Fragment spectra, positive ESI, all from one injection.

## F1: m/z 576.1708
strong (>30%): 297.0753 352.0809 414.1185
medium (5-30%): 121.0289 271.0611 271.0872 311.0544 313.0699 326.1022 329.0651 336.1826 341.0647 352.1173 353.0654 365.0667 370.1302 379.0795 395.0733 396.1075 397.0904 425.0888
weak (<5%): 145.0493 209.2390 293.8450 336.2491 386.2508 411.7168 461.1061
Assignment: C27H30NO13+; most likely C27H29NO13 as [M+H]+. No structure assigned. Confidence 0.90. RT 237 s.
Peaks: 121.0289 C7H5O2+ | 271.0611 C15H11O5+ | 297.0753 C17H13O5+ | 311.0544 C17H11O6+ | 313.0699 C17H13O6+ | 326.1022 C18H16NO5+ | 329.0651 C17H13O7+ | 341.0647 C18H13O7+ | 352.0809 C19H14NO6+ | 352.1173 C20H18NO5+ | 353.0654 C19H13O7+ | 365.0667 C20H13O7+ | 370.1302 C20H20NO6+ | 396.1075 C21H18NO7+ | 397.0904 C21H17O8+ | 414.1185 C21H20NO8+ | 425.0888 C22H17O9+ | 461.1061 C22H21O11+

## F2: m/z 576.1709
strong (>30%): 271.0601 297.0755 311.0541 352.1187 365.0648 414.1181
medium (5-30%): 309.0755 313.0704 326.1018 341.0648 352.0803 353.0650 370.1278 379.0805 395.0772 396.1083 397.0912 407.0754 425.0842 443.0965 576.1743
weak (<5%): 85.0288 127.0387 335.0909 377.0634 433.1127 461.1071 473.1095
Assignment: C27H30NO13+; most likely C27H29NO13 as [M+H]+. No structure assigned. Confidence 0.90. RT 238 s.
Peaks: 127.0387 C6H7O3+ | 271.0601 C15H11O5+ | 297.0755 C17H13O5+ | 309.0755 C18H13O5+ | 311.0541 C17H11O6+ | 313.0704 C17H13O6+ | 326.1018 C18H16NO5+ | 335.0909 C20H15O5+ | 341.0648 C18H13O7+ | 352.0803 C19H14NO6+ | 352.1187 C20H18NO5+ | 353.0650 C19H13O7+ | 365.0648 C20H13O7+ | 370.1278 C20H20NO6+ | 379.0805 C21H15O7+ | 395.0772 C21H15O8+ | 396.1083 C21H18NO7+ | 397.0912 C21H17O8+ | 414.1181 C21H20NO8+ | 433.1127 C21H21O10+ | 443.0965 C22H19O10+ | 461.1071 C22H21O11+ | 473.1095 C23H21O11+ | 576.1743 C27H30NO13+ (precursor)

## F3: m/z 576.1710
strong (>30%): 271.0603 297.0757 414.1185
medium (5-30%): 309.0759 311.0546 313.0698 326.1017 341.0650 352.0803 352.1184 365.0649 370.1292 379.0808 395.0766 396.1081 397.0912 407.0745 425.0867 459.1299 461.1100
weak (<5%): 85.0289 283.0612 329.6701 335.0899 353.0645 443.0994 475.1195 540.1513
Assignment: C27H30NO13+; most likely C27H29NO13 as [M+H]+. No structure assigned. Confidence 0.87. RT 239 s.
Peaks: 271.0603 C15H11O5+ | 283.0612 C16H11O5+ | 297.0757 C17H13O5+ | 309.0759 C18H13O5+ | 311.0546 C17H11O6+ | 313.0698 C17H13O6+ | 326.1017 C18H16NO5+ | 341.0650 C18H13O7+ | 352.0803 C19H14NO6+ | 352.1184 C20H18NO5+ | 353.0645 C19H13O7+ | 365.0649 C20H13O7+ | 370.1292 C20H20NO6+ | 379.0808 C21H15O7+ | 395.0766 C21H15O8+ | 396.1081 C21H18NO7+ | 397.0912 C21H17O8+ | 414.1185 C21H20NO8+ | 425.0867 C22H17O9+ | 443.0994 C22H19O10+ | 459.1299 C23H23O10+ | 461.1100 C22H21O11+ | 540.1513 C27H26NO11+ (2 H2O lost)

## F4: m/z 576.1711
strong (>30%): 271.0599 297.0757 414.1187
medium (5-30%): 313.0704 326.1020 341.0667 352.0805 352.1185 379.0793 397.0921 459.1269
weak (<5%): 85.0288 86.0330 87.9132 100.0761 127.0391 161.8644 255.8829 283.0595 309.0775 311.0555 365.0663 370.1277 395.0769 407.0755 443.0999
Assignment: C27H30NO13+; most likely C27H29NO13 as [M+H]+. No structure assigned. Confidence 0.89. RT 241 s.
Peaks: 271.0599 C15H11O5+ | 297.0757 C17H13O5+ | 311.0555 C17H11O6+ | 313.0704 C17H13O6+ | 326.1020 C18H16NO5+ | 341.0667 C18H13O7+ | 352.0805 C19H14NO6+ | 352.1185 C20H18NO5+ | 370.1277 C20H20NO6+ | 397.0921 C21H17O8+ | 414.1187 C21H20NO8+ | 459.1269 C23H23O10+

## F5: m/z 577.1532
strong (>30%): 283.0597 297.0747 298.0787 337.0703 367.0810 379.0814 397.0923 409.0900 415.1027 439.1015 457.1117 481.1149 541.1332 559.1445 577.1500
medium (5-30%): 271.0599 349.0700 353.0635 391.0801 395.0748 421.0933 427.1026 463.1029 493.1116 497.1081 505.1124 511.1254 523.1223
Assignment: Ion formula probably C27H29O14+. Confidence 0.86. RT 243 s.
Peaks: 271.0599 C15H11O5+ | 283.0597 C16H11O5+ | 297.0747 C17H13O5+ | 337.0703 C19H13O6+ | 349.0700 C20H13O6+ | 367.0810 C20H15O7+ | 379.0814 C21H15O7+ | 395.0748 C21H15O8+ | 397.0923 C21H17O8+ | 415.1027 C21H19O9+ | 427.1026 C22H19O9+ | 439.1015 C23H19O9+ | 457.1117 C23H21O10+ | 463.1029 C25H19O9+ | 481.1149 C25H21O10+ (C2H8O4 lost) | 493.1116 C26H21O10+ (CH8O4 lost) | 497.1081 C25H21O11+ (C2H8O3 lost) | 505.1124 C27H21O10+ (H8O4 lost) | 511.1254 C26H23O11+ (CH6O3 lost) | 523.1223 C27H23O11+ (3 H2O lost) | 541.1332 C27H25O12+ (2 H2O lost) | 559.1445 C27H27O13+ (H2O lost) | 577.1500 C27H29O14+ (precursor)
Candidates for C27H30O15 [M+H-H2O]+, with the chance of each: Saponarin, O=c1cc(-c2ccc(O)cc2)oc2cc(OC3OC(CO)C(O)C(O)C3O)c(C3OC(CO)C(O)C(O)C3O)c(O)c12, p=0.26 | Vicenin 2, O=c1cc(-c2ccc(O)cc2)oc2c(C3OC(CO)C(O)C(O)C3O)c(O)c(C3OC(CO)C(O)C(O)C3O)c(O)c12, p=0.03 | not listed, p=0.71

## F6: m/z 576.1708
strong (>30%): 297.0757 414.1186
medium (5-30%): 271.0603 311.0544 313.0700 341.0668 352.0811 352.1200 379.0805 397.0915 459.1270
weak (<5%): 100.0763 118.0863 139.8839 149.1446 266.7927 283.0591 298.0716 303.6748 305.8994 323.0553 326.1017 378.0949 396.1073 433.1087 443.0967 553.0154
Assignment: C27H30NO13+; most likely C27H29NO13 as [M+H]+. No structure assigned. Confidence 0.88. RT 244 s.
Peaks: 271.0603 C15H11O5+ | 297.0757 C17H13O5+ | 311.0544 C17H11O6+ | 313.0700 C17H13O6+ | 323.0553 C18H11O6+ | 341.0668 C18H13O7+ | 352.0811 C19H14NO6+ | 352.1200 C20H18NO5+ | 379.0805 C21H15O7+ | 396.1073 C21H18NO7+ | 397.0915 C21H17O8+ | 414.1186 C21H20NO8+ | 459.1270 C23H23O10+

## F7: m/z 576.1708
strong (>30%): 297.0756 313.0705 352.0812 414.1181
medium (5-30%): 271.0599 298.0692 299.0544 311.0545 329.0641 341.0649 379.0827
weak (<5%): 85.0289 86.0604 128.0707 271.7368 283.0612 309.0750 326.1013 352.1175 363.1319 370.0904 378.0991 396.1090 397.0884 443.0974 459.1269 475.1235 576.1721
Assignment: C27H30NO13+; most likely C27H29NO13 as [M+H]+. No structure assigned. Confidence 0.73. RT 246 s.
Peaks: 85.0289 C4H5O2+ | 86.0604 C4H8NO+ | 271.0599 C15H11O5+ | 283.0612 C16H11O5+ | 297.0756 C17H13O5+ | 299.0544 C16H11O6+ | 311.0545 C17H11O6+ | 313.0705 C17H13O6+ | 341.0649 C18H13O7+ | 352.0812 C19H14NO6+ | 352.1175 C20H18NO5+ | 379.0827 C21H15O7+ | 414.1181 C21H20NO8+ | 576.1721 C27H30NO13+ (precursor)

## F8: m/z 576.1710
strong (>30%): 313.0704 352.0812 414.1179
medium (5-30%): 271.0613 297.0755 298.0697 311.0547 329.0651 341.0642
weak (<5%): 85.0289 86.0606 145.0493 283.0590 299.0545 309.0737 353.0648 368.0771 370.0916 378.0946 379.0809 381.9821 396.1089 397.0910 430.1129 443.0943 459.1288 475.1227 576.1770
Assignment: C27H30NO13+; most likely C27H29NO13 as [M+H]+. No structure assigned. Confidence 0.74. RT 247 s.
Peaks: 271.0613 C15H11O5+ | 297.0755 C17H13O5+ | 298.0697 C16H12NO5+ | 299.0545 C16H11O6+ | 311.0547 C17H11O6+ | 313.0704 C17H13O6+ | 329.0651 C17H13O7+ | 341.0642 C18H13O7+ | 352.0812 C19H14NO6+ | 379.0809 C21H15O7+ | 414.1179 C21H20NO8+ | 576.1770 C27H30NO13+ (precursor)

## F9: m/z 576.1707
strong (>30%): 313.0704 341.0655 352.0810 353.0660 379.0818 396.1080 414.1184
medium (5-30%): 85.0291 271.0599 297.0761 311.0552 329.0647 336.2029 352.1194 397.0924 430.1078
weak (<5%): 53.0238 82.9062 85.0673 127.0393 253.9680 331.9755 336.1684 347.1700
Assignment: C27H30NO13+; most likely C27H29NO13 as [M+H]+. No structure assigned. Confidence 0.74. RT 249 s.
Peaks: 85.0291 C4H5O2+ | 127.0393 C6H7O3+ | 271.0599 C15H11O5+ | 297.0761 C17H13O5+ | 311.0552 C17H11O6+ | 313.0704 C17H13O6+ | 329.0647 C17H13O7+ | 341.0655 C18H13O7+ | 352.0810 C19H14NO6+ | 352.1194 C20H18NO5+ | 353.0660 C19H13O7+ | 379.0818 C21H15O7+ | 396.1080 C21H18NO7+ | 397.0924 C21H17O8+ | 414.1184 C21H20NO8+

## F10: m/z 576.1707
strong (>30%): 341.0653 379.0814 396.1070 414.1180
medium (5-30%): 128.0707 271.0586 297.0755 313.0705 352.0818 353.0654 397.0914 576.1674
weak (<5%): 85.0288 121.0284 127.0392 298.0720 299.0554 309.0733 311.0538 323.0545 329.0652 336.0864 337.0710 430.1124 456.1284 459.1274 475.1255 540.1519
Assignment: C27H30NO13+; most likely C27H29NO13 as [M+H]+. No structure assigned. Confidence 0.74. RT 250 s.
Peaks: 128.0707 C6H10NO2+ | 297.0755 C17H13O5+ | 311.0538 C17H11O6+ | 313.0705 C17H13O6+ | 341.0653 C18H13O7+ | 352.0818 C19H14NO6+ | 353.0654 C19H13O7+ | 379.0814 C21H15O7+ | 396.1070 C21H18NO7+ | 397.0914 C21H17O8+ | 414.1180 C21H20NO8+ | 576.1674 C27H30NO13+ (precursor)

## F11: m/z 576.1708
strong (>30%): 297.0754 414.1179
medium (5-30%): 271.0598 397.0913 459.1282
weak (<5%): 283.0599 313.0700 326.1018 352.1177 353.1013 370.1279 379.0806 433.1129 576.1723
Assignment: C27H30NO13+; most likely C27H29NO13 as [M+H]+. No structure assigned. Class: Flavonoids. Confidence 0.90. RT 254 s.
Peaks: 271.0598 C15H11O5+ | 297.0754 C17H13O5+ | 379.0806 C21H15O7+ | 397.0913 C21H17O8+ | 414.1179 C21H20NO8+ | 459.1282 C23H23O10+ | 576.1723 C27H30NO13+ (precursor)

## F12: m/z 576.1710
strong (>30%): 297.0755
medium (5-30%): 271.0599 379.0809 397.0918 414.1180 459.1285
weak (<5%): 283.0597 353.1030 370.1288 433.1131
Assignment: C27H30NO13+; most likely C27H29NO13 as [M+H]+. No structure assigned. Class: Flavonoids. Confidence 0.90. RT 256 s.
Peaks: 271.0599 C15H11O5+ | 297.0755 C17H13O5+ | 379.0809 C21H15O7+ | 397.0918 C21H17O8+ | 414.1180 C21H20NO8+ | 459.1285 C23H23O10+

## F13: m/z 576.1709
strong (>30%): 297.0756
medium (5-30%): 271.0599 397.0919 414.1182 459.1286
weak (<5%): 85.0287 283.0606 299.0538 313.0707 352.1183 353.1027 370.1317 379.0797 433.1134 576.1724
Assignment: C27H30NO13+; most likely C27H29NO13 as [M+H]+. No structure assigned. Class: Flavonoids. Confidence 0.90. RT 257 s.
Peaks: 271.0599 C15H11O5+ | 297.0756 C17H13O5+ | 379.0797 C21H15O7+ | 397.0919 C21H17O8+ | 414.1182 C21H20NO8+ | 459.1286 C23H23O10+ | 576.1724 C27H30NO13+ (precursor)

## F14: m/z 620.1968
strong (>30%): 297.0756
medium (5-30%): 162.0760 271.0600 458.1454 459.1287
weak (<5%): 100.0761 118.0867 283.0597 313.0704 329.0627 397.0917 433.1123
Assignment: C29H34NO14+; most likely C29H33NO14 as [M+H]+. No structure assigned. Confidence 0.74. RT 258 s.
Peaks: 118.0867 C5H12NO2+ | 162.0760 C6H12NO4+ | 271.0600 C15H11O5+ | 297.0756 C17H13O5+ | 458.1454 C23H24NO9+ | 459.1287 C23H23O10+

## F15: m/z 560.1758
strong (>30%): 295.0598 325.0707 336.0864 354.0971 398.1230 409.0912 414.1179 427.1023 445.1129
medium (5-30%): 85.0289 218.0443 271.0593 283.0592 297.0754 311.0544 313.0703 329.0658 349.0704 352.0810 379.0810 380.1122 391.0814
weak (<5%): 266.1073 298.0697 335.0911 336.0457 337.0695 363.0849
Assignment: Ion formula probably C27H30NO12+. Confidence 0.59. RT 258 s.
Peaks: 85.0289 C4H5O2+ | 218.0443 C11H8NO4+ | 271.0593 C15H11O5+ | 283.0592 C16H11O5+ | 295.0598 C17H11O5+ | 297.0754 C17H13O5+ | 298.0697 C16H12NO5+ | 311.0544 C17H11O6+ | 313.0703 C17H13O6+ | 325.0707 C18H13O6+ | 329.0658 C17H13O7+ | 336.0864 C19H14NO5+ | 337.0695 C19H13O6+ | 349.0704 C20H13O6+ | 352.0810 C19H14NO6+ | 354.0971 C19H16NO6+ | 363.0849 C21H15O6+ | 379.0810 C21H15O7+ | 380.1122 C21H18NO6+ | 398.1230 C21H20NO7+ | 409.0912 C22H17O8+ | 414.1179 C21H20NO8+ | 427.1023 C22H19O9+ | 445.1129 C22H21O10+

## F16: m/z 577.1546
strong (>30%): 353.0653 409.0922 415.1023 421.0905 427.1023 439.1020 457.1122 481.1127 541.1341 559.1444 577.1516
medium (5-30%): 279.0493 298.0788 323.0542 325.0693 377.0639 379.0817 395.0748 397.0938 403.0805 419.0755 455.1000 463.1028 473.1078 497.1055 505.1127 511.1219 523.1227
Assignment: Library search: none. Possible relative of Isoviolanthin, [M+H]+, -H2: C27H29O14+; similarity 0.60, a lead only. Ranked ion formulas (unconfirmed): C26H26N4NaO10+ (score 0.14, explains 100%). Mass differences fit H2O to 559.1444, 2 H2O to 541.1341, 3 H2O to 523.1227, C6H10O5 to 415.1023. RT 259 s.

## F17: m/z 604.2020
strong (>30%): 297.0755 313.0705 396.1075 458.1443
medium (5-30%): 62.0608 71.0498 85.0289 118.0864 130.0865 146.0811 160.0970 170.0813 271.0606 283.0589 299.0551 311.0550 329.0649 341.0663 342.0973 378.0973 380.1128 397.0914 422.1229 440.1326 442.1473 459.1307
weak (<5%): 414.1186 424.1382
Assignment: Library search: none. Ranked ion formulas (unconfirmed): C29H34NO13+ (score 0.76, explains 96%). Under C29H34NO13+: main product ions: 459.1307 C23H23O10+, 458.1443 C23H24NO9+, 440.1326 C23H22NO8+, 424.1382 C23H22NO7+, 422.1229 C23H20NO7+, 414.1186 C21H20NO8+, 397.0914 C21H17O8+, 396.1075 C21H18NO7+, 380.1128 C21H18NO6+, 378.0973 C21H16NO6+, 342.0973 C18H16NO6+, 341.0663 C18H13O7+, 329.0649 C17H13O7+, 313.0705 C17H13O6+, 311.0550 C17H11O6+, 299.0551 C16H11O6+, 297.0755 C17H13O5+, 271.0606 C15H11O5+, 170.0813 C8H12NO3+, 160.0970 C7H14NO3+, 85.0289 C4H5O2+, 71.0498 C4H7O+. Mass differences fit C6H10O4 to 458.1443. RT 260 s.

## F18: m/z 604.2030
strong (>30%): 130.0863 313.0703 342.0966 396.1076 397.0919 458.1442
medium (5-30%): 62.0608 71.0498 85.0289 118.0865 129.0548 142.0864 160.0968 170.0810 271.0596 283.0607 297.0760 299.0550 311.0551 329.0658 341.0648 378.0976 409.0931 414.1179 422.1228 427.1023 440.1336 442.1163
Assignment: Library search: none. Ranked ion formulas (unconfirmed): C29H34NO13+ (score 0.75, explains 100%). Under C29H34NO13+: peaks explained: 458.1442 C23H24NO9+, 440.1336 C23H22NO8+, 427.1023 C22H19O9+, 422.1228 C23H20NO7+, 414.1179 C21H20NO8+, 409.0931 C22H17O8+, 397.0919 C21H17O8+, 396.1076 C21H18NO7+, 378.0976 C21H16NO6+, 342.0966 C18H16NO6+, 341.0648 C18H13O7+, 329.0658 C17H13O7+, 313.0703 C17H13O6+, 311.0551 C17H11O6+, 299.0550 C16H11O6+, 297.0760 C17H13O5+, 283.0607 C16H11O5+, 271.0596 C15H11O5+, 170.0810 C8H12NO3+, 160.0968 C7H14NO3+, 129.0548 C6H9O3+, 85.0289 C4H5O2+, 71.0498 C4H7O+. Mass differences fit C6H10O4 to 458.1442. RT 262 s.

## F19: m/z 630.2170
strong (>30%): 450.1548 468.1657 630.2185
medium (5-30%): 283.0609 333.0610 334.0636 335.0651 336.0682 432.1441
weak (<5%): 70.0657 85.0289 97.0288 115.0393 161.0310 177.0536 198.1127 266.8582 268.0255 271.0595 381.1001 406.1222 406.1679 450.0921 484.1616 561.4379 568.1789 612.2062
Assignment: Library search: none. Ranked ion formulas (unconfirmed): C29H37NNaO13+ (score 0.29, explains 100%). Mass differences fit C6H10O5 to 468.1657, C6H12O6 to 450.1548. RT 262 s.

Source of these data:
Organism or sample type: Ctenodon viscidulus
Instrument: Orbitrap Fusion
Sample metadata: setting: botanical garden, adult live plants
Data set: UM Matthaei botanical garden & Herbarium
Keywords: Plant peptides
